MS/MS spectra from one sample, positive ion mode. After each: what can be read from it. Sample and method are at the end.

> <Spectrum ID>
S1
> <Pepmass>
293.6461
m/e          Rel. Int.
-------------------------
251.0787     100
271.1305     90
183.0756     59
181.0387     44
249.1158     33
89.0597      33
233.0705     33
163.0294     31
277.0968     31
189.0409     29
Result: Small ions: 89.0597 C4H9O2+. Often a marker: 89.0597 (polyethylene glycol unit); isomers are possible. Elutes at 2.9 min.

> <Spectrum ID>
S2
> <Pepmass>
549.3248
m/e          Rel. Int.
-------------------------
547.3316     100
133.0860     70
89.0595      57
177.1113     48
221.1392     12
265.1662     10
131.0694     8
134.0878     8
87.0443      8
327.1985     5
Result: Small ions: 89.0595 C4H9O2+, 87.0443 C4H7O2+. Often a marker: 89.0595 (polyethylene glycol unit); isomers are possible. Elutes at 2.9 min.

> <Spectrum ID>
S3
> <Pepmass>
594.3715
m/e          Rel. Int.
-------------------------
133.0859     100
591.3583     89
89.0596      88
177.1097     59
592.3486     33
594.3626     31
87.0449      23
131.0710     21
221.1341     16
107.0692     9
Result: Ion C25H56NO14+, likely [M+NH4]+ of C25H52O14; structure open. Elutes at 2.9 min.

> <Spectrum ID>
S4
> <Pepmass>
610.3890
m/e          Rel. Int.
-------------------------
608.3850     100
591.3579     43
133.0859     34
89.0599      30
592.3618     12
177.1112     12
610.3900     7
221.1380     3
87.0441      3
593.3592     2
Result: Small ions: 89.0599 C4H9O2+. Often a marker: 89.0599 (polyethylene glycol unit); isomers are possible. Elutes at 2.9 min.

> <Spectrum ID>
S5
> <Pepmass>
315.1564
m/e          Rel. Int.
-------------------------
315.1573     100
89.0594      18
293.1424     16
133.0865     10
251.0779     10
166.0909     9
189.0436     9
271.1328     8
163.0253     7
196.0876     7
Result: Small ions: 89.0594 C4H9O2+. Often a marker: 89.0594 (polyethylene glycol unit); isomers are possible. Elutes at 2.9 min.

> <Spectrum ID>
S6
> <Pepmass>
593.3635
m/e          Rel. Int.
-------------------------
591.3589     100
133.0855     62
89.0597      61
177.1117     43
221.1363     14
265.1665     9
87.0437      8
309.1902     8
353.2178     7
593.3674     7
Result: Small ions: 89.0597 C4H9O2+, 87.0437 C4H7O2+. Often a marker: 89.0597 (polyethylene glycol unit); isomers are possible. Elutes at 2.9 min.

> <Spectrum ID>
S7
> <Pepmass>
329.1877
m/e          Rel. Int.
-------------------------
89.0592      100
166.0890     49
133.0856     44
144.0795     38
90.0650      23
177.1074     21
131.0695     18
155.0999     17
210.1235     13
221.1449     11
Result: Small ions: 89.0592 C4H9O2+. Often a marker: 89.0592 (polyethylene glycol unit); isomers are possible. Elutes at 3.0 min.

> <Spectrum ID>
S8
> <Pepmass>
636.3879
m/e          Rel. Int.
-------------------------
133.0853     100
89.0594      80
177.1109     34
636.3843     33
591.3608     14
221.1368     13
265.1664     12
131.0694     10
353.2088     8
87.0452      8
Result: Small ions: 89.0594 C4H9O2+. Often a marker: 89.0594 (polyethylene glycol unit); isomers are possible. Elutes at 3.0 min.

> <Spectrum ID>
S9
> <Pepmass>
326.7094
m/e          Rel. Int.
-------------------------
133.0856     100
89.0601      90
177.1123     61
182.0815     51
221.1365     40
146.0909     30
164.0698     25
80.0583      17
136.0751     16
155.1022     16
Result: Small ions: 89.0601 C4H9O2+. Often a marker: 89.0601 (polyethylene glycol unit); isomers are possible. Elutes at 3.0 min.

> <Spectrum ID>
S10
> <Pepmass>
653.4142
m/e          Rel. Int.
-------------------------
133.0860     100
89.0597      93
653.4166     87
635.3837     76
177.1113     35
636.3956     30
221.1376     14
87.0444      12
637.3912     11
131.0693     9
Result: Small ions: 89.0597 C4H9O2+, 87.0444 C4H7O2+. Often a marker: 89.0597 (polyethylene glycol unit); isomers are possible. Elutes at 3.0 min.

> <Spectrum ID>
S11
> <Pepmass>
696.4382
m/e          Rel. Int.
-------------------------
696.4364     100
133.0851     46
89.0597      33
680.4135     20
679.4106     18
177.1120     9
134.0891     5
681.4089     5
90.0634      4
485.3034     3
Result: [M+NH4]+ of C30H62O16, probably HO-PEG15-OH, OCCOCCOCCOCCOCCOCCOCCOCCOCCOCCOCCOCCOCCOCCOCCO. Likely class: Organooxygen compounds. Elutes at 3.0 min.
Peak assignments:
  696.4364 = precursor
  679.4106 = C30H63O16+
  177.1120 = C8H17O4+
  89.0597 = C4H9O2+
Candidates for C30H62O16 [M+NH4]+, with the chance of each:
  HO-PEG15-OH, OCCOCCOCCOCCOCCOCCOCCOCCOCCOCCOCCOCCOCCOCCOCCO 73%
  other 27%

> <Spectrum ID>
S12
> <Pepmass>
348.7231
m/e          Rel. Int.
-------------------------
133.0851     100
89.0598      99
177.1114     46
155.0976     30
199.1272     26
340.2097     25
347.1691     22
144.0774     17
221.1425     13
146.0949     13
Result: Small ions: 89.0598 C4H9O2+. Often a marker: 89.0598 (polyethylene glycol unit); isomers are possible. Elutes at 3.1 min.

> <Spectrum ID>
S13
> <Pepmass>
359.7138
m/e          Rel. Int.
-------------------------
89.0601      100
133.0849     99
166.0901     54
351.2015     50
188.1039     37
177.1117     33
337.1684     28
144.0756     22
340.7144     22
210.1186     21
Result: Small ions: 144.0756 C5H10N3O2+, 89.0601 C4H9O2+. Often a marker: 89.0601 (polyethylene glycol unit); isomers are possible. Elutes at 3.1 min.

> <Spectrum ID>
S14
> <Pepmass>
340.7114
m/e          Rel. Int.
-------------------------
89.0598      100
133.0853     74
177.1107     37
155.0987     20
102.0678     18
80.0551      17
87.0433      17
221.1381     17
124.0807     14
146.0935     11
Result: Small ions: 89.0598 C4H9O2+, 87.0433 C4H7O2+. Often a marker: 89.0598 (polyethylene glycol unit); isomers are possible. Elutes at 3.1 min.

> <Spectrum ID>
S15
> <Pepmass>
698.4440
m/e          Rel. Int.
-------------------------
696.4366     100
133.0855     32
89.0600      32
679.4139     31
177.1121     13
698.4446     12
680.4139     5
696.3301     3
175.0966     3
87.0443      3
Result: Tentatively HO-PEG15-OH, OCCOCCOCCOCCOCCOCCOCCOCCOCCOCCOCCOCCOCCOCCOCCO (C30H62O16, [M+NH4]+). The selected precursor is its M+2 isotope peak. Elutes at 3.1 min.

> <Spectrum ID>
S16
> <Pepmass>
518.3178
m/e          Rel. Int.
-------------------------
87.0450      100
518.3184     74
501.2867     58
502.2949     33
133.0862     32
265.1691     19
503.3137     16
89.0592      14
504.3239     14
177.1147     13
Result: Tentative composition C22H48NO12+. This scan alone may not settle the call. Elutes at 3.1 min.

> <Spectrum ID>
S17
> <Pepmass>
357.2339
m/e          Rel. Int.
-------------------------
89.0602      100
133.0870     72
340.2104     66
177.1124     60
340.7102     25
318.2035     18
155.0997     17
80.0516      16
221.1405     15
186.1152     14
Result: Small ions: 89.0602 C4H9O2+. Often a marker: 89.0602 (polyethylene glycol unit); isomers are possible. Elutes at 3.1 min.

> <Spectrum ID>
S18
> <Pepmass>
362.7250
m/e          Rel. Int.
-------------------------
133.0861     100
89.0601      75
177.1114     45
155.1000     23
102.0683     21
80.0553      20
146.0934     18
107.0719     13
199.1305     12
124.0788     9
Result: Small ions: 89.0601 C4H9O2+. Often a marker: 89.0601 (polyethylene glycol unit); isomers are possible. Elutes at 3.1 min.

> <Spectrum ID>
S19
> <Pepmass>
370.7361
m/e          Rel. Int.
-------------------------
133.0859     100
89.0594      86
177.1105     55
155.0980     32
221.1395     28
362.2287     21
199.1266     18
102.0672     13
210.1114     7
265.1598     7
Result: Small ions: 89.0594 C4H9O2+. Often a marker: 89.0594 (polyethylene glycol unit); isomers are possible. Elutes at 3.1 min.

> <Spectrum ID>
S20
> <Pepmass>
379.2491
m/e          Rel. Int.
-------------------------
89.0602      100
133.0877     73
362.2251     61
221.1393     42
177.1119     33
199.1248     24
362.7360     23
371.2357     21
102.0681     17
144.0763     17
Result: Tentative composition C22H35O5+. This scan alone may not settle the call. Elutes at 3.2 min.

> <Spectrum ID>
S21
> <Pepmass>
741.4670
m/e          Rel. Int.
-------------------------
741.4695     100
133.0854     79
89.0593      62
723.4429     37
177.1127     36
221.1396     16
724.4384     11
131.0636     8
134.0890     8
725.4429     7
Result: Precursor loses NH3 to 724.4384. Small ions: 89.0593 C4H9O2+. Often a marker: 89.0593 (polyethylene glycol unit); isomers are possible. Elutes at 3.2 min.

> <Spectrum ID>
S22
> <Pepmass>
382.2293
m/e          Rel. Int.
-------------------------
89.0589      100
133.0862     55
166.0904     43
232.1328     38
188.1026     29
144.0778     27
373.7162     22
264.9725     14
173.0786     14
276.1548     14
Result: Small ions: 89.0589 C4H9O2+. Often a marker: 89.0589 (polyethylene glycol unit); isomers are possible. Elutes at 3.2 min.

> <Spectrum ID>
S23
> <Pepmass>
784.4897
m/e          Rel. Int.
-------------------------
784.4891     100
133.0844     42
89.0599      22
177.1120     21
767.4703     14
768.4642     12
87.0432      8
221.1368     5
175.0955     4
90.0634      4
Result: Tentative composition C34H74NO18+. This scan alone may not settle the call. Elutes at 3.2 min.

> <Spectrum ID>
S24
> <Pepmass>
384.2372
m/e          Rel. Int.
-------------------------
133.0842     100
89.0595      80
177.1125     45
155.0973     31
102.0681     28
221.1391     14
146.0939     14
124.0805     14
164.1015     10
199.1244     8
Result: Tentative composition C20H34NO6+. This scan alone may not settle the call. Elutes at 3.2 min.
Peak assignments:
  221.1391 = C10H21O5+
  177.1125 = C8H17O4+
  89.0595 = C4H9O2+

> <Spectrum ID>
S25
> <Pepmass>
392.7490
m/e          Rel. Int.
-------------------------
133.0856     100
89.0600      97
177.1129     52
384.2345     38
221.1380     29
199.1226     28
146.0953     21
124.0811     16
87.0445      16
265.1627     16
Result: Small ions: 146.0953 C10H12N+, 89.0600 C4H9O2+, 87.0445 C4H7O2+. Often a marker: 89.0600 (polyethylene glycol unit); isomers are possible. Elutes at 3.2 min.

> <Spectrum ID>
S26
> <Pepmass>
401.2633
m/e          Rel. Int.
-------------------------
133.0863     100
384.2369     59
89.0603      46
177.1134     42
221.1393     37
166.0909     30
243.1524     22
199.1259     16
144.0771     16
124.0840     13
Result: Tentative composition C20H37N2O6+. This scan alone may not settle the call. Elutes at 3.2 min.
Peak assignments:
  384.2369 = C20H34NO6+
  221.1393 = C10H21O5+
  177.1134 = C11H15NO+•
  89.0603 = C4H9O2+

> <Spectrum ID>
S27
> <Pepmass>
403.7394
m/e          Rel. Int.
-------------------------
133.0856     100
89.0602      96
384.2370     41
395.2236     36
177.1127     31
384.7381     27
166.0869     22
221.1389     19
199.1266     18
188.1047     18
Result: Small ions: 166.0869 C9H12NO2+, 89.0602 C4H9O2+. Often a marker: 89.0602 (polyethylene glycol unit); isomers are possible. Elutes at 3.2 min.

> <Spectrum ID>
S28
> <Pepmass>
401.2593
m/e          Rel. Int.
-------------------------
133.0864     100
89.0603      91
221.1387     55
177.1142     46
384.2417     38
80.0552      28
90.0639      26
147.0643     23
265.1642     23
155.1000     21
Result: Small ions: 89.0603 C4H9O2+. Often a marker: 89.0603 (polyethylene glycol unit); isomers are possible. Elutes at 3.2 min.

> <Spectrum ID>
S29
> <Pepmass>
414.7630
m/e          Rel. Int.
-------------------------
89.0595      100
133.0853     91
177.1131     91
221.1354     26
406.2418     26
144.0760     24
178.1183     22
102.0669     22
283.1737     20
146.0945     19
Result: Small ions: 144.0760 C5H10N3O2+, 89.0595 C4H9O2+. Often a marker: 89.0595 (polyethylene glycol unit); isomers are possible. Elutes at 3.2 min.

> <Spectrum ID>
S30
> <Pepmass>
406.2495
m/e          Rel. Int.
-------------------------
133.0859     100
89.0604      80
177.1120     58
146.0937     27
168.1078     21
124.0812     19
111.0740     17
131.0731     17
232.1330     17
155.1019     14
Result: Small ions: 89.0604 C4H9O2+. Often a marker: 89.0604 (polyethylene glycol unit); isomers are possible. Elutes at 3.2 min.

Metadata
Species: Homo sapiens
Acquired on: maXis impact HD
Sample metadata: extract: 90% ethanol-water; method: reverse-phase C18 LC-MS, maXis Impact HD qTOF; material: stool (fecal swab)
Study: American Gut Phase 1 - Metabolomics
